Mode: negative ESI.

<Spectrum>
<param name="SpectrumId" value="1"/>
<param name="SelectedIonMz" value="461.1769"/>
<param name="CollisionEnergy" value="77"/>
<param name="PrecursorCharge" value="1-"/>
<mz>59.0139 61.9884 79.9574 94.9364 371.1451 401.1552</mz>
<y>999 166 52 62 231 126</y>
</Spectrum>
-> Mass differences fit C2H4O2 to 401.1552. By mass alone: 59.0139 C2H3O2-. Formula candidates: C21H34O7PS-, score 0.24. Eluted at 41 s.

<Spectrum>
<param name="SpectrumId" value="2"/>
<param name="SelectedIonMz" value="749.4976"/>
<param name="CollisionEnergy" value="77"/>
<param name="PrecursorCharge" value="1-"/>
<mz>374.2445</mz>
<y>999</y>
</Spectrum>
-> Tentative composition C42H65N6O6-. This ion alone may not settle the call. Confidence 0.69. Eluted at 40 s.
Peaks:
  374.2445 = C21H32N3O3-

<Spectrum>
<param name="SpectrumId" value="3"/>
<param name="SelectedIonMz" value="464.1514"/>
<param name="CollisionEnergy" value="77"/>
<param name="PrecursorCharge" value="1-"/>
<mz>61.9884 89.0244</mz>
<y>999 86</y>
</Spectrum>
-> By mass alone: 89.0244 C3H5O3-. Formula candidates: C19H31NO8PS-, score 0.22. Eluted at 41 s.

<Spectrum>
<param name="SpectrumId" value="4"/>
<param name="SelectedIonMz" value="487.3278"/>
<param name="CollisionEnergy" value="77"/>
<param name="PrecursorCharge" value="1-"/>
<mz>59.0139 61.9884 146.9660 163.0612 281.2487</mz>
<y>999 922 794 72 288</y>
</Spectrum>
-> Tentative composition C26H47O8-. Some main peaks are unassigned, so the spectrum may be mixed. Eluted at 45 s.

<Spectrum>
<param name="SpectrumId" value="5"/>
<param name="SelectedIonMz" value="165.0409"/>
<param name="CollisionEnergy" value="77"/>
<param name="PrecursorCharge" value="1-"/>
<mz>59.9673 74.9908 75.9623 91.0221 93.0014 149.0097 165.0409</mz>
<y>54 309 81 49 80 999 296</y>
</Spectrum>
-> Formula candidates: C6H13OS2-, score 0.51. If right, neutral C6H14OS2, [M-H]-. Under C6H13OS2-: fragments: 149.0097 C5H9OS2-, 91.0221 C3H7OS-, 74.9908 C2H3OS-. Eluted at 42 s.

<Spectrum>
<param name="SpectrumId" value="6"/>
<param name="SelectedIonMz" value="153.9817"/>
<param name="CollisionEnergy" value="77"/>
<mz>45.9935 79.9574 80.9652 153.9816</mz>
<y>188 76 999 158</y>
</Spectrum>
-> [M-H]- of C2H5NO5S, probably 2-nitroethanesulfonic acid, O=[N+]([O-])CCS(=O)(=O)O. Likely class: Organic sulfonic acids and derivatives. Confidence 0.80. Eluted at 44 s.
Peaks:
  80.9652 = HO3S- (C2H3NO2 lost)
  153.9816 = C2H4NO5S- (precursor)
Candidates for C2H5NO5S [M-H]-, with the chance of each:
  2-nitroethanesulfonic acid, O=[N+]([O-])CCS(=O)(=O)O 0.80
  something else 0.20

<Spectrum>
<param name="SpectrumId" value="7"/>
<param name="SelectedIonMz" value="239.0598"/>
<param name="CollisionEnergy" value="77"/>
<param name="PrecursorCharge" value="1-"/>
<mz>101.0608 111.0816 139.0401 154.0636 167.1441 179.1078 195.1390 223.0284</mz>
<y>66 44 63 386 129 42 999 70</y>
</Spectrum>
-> By mass alone: 101.0608 C5H9O2-. The spectrum may be mixed. Eluted at 41 s.

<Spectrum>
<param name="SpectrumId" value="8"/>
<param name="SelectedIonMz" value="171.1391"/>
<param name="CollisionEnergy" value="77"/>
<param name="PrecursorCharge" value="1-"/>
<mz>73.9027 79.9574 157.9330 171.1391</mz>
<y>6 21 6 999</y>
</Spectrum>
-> Composition C10H19O2-; not identified further. Eluted at 44 s.

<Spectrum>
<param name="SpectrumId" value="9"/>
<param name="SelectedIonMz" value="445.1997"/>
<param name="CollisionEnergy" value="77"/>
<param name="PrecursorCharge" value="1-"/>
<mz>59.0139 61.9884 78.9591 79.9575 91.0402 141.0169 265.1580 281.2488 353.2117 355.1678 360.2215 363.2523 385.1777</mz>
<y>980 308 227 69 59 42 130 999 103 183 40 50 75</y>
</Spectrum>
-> By mass alone: 91.0402 C3H7O3-, 59.0139 C2H3O2-. Eluted at 44 s.

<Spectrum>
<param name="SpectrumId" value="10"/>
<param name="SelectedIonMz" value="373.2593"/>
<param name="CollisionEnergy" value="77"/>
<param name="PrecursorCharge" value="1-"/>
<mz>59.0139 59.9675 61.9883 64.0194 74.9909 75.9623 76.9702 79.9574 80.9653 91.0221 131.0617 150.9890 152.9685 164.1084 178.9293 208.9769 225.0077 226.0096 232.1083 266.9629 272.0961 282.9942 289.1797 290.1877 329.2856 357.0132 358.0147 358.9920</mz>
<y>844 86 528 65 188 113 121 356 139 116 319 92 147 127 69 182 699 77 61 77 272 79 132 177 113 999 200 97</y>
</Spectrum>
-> By mass alone: 164.1084 C10H14NO-, 131.0617 C8H7N2-, 64.0194 C4H2N-, 59.0139 C2H3O2-. Eluted at 41 s.

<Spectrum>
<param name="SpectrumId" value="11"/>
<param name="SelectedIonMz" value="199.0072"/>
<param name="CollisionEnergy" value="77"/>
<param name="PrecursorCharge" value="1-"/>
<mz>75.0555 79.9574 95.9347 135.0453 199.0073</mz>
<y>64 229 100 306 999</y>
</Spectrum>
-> Likely formula C8H8O4S ([M-H]-, ion C8H7O4S-). Confidence 0.89. Eluted at 43 s.
Peaks:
  135.0453 = C8H7O2- (O2S lost)
  199.0073 = C8H7O4S- (precursor)
Candidates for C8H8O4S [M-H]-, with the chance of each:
  4-acetylbenzenesulfonic acid, CC(=O)c1ccc(S(=O)(=O)O)cc1 0.25
  4-ethenoxybenzenesulfonic acid, C=COc1ccc(S(=O)(=O)O)cc1 0.04
  something else 0.71

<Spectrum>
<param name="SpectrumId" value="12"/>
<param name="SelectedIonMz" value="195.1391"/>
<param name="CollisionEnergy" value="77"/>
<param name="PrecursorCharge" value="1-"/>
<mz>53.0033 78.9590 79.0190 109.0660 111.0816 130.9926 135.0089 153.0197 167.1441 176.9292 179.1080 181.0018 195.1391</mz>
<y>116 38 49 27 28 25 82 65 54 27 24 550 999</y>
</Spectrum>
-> Likely formula C12H20O2 ([M-H]-, ion C12H19O2-). Eluted at 42 s.

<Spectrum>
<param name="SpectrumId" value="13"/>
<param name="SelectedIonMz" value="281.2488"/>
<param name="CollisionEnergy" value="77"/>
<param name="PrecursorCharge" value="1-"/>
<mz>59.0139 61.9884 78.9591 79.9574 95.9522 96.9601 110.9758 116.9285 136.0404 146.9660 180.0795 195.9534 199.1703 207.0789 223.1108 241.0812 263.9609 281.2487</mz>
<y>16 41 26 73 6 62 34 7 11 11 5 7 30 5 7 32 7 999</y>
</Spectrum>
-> Composition C18H33O2-; not identified further. Eluted at 45 s.

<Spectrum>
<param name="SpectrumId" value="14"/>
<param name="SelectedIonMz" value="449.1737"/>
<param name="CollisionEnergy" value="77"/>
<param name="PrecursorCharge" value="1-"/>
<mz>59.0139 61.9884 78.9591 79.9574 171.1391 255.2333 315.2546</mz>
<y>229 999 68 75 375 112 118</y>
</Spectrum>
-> By mass alone: 171.1391 C10H19O2-, 59.0139 C2H3O2-. Eluted at 43 s.

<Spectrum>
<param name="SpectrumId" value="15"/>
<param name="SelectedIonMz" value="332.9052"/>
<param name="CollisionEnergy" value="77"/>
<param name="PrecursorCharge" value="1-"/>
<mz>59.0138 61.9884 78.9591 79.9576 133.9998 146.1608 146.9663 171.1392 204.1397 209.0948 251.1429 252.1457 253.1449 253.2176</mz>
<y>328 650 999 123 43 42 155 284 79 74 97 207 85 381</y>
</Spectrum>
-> By mass alone: 59.0138 C2H3O2-. Eluted at 45 s.

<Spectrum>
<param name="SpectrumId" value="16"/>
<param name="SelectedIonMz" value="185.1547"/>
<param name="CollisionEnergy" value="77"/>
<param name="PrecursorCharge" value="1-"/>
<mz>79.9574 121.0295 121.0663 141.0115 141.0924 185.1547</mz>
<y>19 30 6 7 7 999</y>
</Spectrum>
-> Likely formula C11H22O2 ([M-H]-, ion C11H21O2-). Eluted at 43 s.

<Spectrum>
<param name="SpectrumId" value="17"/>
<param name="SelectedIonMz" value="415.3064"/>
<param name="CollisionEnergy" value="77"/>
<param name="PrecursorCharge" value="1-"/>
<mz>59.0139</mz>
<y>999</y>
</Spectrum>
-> Tentative composition C23H43O6-. Confidence 0.89. Eluted at 40 s.
Peaks:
  59.0139 = C2H3O2-

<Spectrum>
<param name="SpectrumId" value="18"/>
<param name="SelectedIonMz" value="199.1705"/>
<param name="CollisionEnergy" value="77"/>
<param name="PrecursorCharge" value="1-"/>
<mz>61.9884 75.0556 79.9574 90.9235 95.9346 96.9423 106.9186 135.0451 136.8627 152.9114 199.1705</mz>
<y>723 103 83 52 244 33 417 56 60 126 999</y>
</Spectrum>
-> Tentative composition C12H23O2-. Some main peaks are unassigned, so the spectrum may be mixed. Eluted at 45 s.

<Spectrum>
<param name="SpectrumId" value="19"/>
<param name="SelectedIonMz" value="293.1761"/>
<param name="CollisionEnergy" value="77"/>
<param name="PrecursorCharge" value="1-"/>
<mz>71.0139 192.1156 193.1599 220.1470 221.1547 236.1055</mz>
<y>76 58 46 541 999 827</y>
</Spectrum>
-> [M-H]- of C17H26O4; a weak lead is CC(C)(C)C1=CC(O)(CCC(=O)O)C=C(C(C)(C)C)C1=O or something close to it. Likely class: Prenol lipids. Confidence 0.52. Eluted at 46 s.
Peaks:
  71.0139 = C3H3O2-
  193.1599 = C13H21O-
  220.1470 = C14H20O2-•
  221.1547 = C14H21O2- (C3H4O2 lost)
  236.1055 = C13H16O4-•
Candidates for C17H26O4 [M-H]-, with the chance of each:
  CC(C)(C)C1=CC(O)(CCC(=O)O)C=C(C(C)(C)C)C1=O 0.48
  2-(3,5-ditert-butyl-4-hydroxyphenoxy)propanoic acid, CC(Oc1cc(C(C)(C)C)c(O)c(C(C)(C)C)c1)C(=O)O 0.10
  something else 0.42

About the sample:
Species: Mus musculus
Instrument: Thermo orbitrap exploris 240
Preparation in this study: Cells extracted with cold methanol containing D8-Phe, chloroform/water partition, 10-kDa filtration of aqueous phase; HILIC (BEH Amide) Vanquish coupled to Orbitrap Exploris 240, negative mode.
Sample: treatment: 13C-labelled BCAA (Leu, Ile, Val) tracer; genotype: control (empty vector); material: differentiated brown adipocytes; time: 24 h; chromatography: HILIC; ACQUITY UPLC BEH Amide (100 × 2.1mm, 1.7um)
Title: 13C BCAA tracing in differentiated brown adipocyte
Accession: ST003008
